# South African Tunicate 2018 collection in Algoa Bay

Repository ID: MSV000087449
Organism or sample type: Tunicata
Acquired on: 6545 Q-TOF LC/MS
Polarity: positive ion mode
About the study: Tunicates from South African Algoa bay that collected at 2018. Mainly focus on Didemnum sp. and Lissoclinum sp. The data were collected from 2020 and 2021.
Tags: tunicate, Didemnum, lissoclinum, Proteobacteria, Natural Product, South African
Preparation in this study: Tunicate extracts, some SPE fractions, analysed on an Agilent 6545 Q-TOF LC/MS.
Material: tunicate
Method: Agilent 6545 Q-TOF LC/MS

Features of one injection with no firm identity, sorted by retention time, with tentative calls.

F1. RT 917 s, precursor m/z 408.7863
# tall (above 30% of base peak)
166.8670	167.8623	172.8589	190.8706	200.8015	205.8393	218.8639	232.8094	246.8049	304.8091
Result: Reads as inorganic or metal-containing ion.

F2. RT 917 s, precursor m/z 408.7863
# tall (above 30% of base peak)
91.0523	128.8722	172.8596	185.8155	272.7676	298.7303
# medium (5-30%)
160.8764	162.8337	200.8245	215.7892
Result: Reads as inorganic or metal-containing ion.

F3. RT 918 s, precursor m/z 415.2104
# tall (above 30% of base peak)
89.0595	119.0857 [C9H11+]
# medium (5-30%)
111.0425 [C4H8NaO2+]	119.0640	120.0861	124.0787	133.0885	277.8250	302.8162	358.1905
Result: Best ion formula, uncertain: C22H32NaO6+.

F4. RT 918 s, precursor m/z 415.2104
# tall (above 30% of base peak)
91.0546 [C7H7+]	93.0692 [C7H9+]	117.0688 [C9H9+]	119.0847 [C9H11+]	200.8018
# medium (5-30%)
77.0379 [C6H5+]	79.0541 [C6H7+]	103.0532 [C8H7+]	280.7526	342.1185
Result: Likely formula C24H30O6 ([M+H]+, ion C24H31O6+).
Structure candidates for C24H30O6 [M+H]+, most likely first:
  Eplerenone, COC(=O)C1CC2=CC(=O)CCC2(C)C23OC2CC2(C)C(CCC24CCC(=O)O4)C13, p=0.34
  not listed, p=0.66

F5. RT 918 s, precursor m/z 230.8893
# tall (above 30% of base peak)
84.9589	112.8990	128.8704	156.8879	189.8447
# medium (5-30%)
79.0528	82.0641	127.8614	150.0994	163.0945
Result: Reads as inorganic or metal-containing ion.

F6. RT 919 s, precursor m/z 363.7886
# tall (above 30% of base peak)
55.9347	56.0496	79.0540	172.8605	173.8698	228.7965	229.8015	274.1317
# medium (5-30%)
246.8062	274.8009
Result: Reads as inorganic or metal-containing ion.

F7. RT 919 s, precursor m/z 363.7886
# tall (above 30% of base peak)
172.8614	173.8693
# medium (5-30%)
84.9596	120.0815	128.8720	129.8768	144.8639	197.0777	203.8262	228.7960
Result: Reads as inorganic or metal-containing ion.

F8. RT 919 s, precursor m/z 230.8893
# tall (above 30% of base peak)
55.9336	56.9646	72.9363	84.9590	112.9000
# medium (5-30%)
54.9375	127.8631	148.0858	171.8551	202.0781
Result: Reads as inorganic or metal-containing ion.

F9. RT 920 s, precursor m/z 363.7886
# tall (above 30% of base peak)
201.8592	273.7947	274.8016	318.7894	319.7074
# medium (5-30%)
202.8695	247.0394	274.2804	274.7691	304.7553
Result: Reads as inorganic or metal-containing ion.

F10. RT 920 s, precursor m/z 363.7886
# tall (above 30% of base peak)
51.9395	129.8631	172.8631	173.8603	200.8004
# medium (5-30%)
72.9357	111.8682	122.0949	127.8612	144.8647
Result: Reads as inorganic or metal-containing ion.

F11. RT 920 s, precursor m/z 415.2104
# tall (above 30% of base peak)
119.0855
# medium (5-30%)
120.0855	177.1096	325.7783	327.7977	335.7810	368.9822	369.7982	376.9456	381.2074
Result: Best ion formula, uncertain: C24H31O6+.

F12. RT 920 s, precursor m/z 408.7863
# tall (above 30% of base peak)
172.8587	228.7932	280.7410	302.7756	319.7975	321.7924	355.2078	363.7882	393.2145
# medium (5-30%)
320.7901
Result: Reads as inorganic or metal-containing ion.

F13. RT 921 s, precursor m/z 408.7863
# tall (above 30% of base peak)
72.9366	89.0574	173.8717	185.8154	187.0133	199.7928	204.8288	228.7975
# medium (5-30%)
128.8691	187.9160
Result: Reads as inorganic or metal-containing ion.

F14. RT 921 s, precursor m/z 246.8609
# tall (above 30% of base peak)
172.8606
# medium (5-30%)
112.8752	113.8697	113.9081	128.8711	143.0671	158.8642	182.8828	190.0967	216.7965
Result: Reads as inorganic or metal-containing ion.

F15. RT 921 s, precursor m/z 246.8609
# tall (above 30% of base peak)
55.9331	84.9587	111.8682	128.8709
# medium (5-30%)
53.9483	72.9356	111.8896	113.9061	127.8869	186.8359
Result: Reads as inorganic or metal-containing ion.

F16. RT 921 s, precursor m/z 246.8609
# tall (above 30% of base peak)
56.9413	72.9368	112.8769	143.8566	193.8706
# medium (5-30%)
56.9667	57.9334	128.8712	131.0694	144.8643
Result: Reads as inorganic or metal-containing ion.

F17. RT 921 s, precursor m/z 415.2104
# tall (above 30% of base peak)
119.0850 [C9H11+]
# medium (5-30%)
69.0336 [C4H5O+]	73.0637	78.0470 [C6H6+•]	103.0405	117.0691 [C9H9+]	120.0858	129.0529	176.8931	197.8307
Result: Best ion formula, uncertain: C24H31O6+.
Structure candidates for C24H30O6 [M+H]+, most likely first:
  Austinoneol, C=C1C2(C)CC3=C(C)C4(C=CC(=O)OC4(C)C)CCC3(C)C1(C(=O)OC)C(=O)C2O, p=0.14
  not listed, p=0.86

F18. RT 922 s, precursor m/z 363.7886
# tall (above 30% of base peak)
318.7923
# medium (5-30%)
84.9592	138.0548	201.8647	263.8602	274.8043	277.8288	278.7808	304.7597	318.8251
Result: Reads as inorganic or metal-containing ion.

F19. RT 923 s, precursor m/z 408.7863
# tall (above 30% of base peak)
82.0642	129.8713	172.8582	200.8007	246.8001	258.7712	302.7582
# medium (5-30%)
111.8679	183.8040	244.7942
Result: Reads as inorganic or metal-containing ion.

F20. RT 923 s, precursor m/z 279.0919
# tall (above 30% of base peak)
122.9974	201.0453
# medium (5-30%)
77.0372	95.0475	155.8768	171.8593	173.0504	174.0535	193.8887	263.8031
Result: [M+H]+ of C18H15OP; a weak lead is Triphenylphosphine oxide, O=P(c1ccccc1)(c1ccccc1)c1ccccc1 or something close to it.

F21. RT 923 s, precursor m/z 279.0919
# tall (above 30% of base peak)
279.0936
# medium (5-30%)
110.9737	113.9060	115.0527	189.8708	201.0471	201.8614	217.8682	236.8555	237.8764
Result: Best ion formula, uncertain: C18H16OP+. This scan alone may not settle the call.

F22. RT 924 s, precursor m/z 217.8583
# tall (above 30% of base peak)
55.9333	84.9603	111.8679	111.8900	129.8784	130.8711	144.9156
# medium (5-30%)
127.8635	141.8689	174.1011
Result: Reads as inorganic or metal-containing ion.

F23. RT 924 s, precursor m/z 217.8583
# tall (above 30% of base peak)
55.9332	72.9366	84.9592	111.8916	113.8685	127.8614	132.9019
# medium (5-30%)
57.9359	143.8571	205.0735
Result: Reads as inorganic or metal-containing ion.

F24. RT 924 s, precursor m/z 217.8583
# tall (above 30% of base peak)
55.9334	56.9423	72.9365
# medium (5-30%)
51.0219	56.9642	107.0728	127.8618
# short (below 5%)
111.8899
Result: Reads as inorganic or metal-containing ion.

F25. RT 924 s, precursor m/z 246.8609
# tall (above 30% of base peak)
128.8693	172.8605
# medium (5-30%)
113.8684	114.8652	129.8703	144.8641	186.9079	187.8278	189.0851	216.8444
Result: Reads as inorganic or metal-containing ion.

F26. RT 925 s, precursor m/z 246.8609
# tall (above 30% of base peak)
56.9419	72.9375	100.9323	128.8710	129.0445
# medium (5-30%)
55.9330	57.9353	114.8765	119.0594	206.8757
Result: Reads as inorganic or metal-containing ion.

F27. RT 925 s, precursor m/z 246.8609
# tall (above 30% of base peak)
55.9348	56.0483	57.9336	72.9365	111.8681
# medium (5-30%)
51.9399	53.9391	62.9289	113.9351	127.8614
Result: Reads as inorganic or metal-containing ion.

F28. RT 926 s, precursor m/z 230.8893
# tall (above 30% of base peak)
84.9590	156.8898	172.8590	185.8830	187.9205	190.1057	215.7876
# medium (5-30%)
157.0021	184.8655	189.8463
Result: Reads as inorganic or metal-containing ion.

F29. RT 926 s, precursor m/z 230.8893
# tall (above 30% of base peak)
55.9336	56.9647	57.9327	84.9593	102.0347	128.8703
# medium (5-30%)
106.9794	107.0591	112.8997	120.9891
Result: Reads as inorganic or metal-containing ion.

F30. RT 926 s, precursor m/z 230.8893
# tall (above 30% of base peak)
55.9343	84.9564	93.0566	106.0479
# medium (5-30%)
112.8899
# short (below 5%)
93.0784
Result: Best ion formula, uncertain: C4HBrNaO5+. This scan alone may not settle the call. Much of the strong signal is not assigned to this ion.

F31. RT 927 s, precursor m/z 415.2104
# tall (above 30% of base peak)
119.0845 [C9H11+]
# medium (5-30%)
69.0335 [C4H5O+]	131.0710 [C6H11O3+]	337.7750	351.2384	354.7346	354.7805	397.7687
# short (below 5%)
120.0885	399.8013
Result: Best ion formula, uncertain: C24H31O6+.
Structure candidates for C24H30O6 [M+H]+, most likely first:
  Austinoneol, C=C1C2(C)CC3=C(C)C4(C=CC(=O)OC4(C)C)CCC3(C)C1(C(=O)OC)C(=O)C2O, p=0.18
  not listed, p=0.82

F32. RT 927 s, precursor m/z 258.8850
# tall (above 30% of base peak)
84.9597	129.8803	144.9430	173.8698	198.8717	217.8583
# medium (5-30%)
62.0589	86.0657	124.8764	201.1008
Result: Reads as inorganic or metal-containing ion.

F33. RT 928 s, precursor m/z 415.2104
# tall (above 30% of base peak)
119.0850 [C9H11+]
# medium (5-30%)
85.0264	133.0625	224.1537	226.1774	303.8239	327.8225	334.7788	347.8118	368.7581
Result: Best ion formula, uncertain: C24H31O6+. This scan alone may not settle the call.
Structure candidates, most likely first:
  Schizandrin, COc1cc2c(c(OC)c1OC)-c1c(cc(OC)c(OC)c1OC)CC(C)(O)C(C)C2 as [M+H-H2O]+, p=0.30
  CCc1ccc(C2OC3COC(c4ccc(CC)cc4)OC3C(C(O)CO)O2)cc1 as [M+H]+, p=0.13
  not listed, p=0.57

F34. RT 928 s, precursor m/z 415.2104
# tall (above 30% of base peak)
119.0853 [C9H11+]
# medium (5-30%)
60.0817	88.0460	91.0552	105.0690 [C8H9+]	120.0884	124.0101	156.8897	209.8138	312.7924
Result: Best ion formula, uncertain: C24H31O6+.
Structure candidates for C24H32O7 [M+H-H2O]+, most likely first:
  Gelomulide O, CC(=O)OC1CC(OC(C)=O)C2(C)C(CCC34OC3C3=C(C)C(=O)OC3CC42)C1(C)C, p=0.30
  not listed, p=0.70
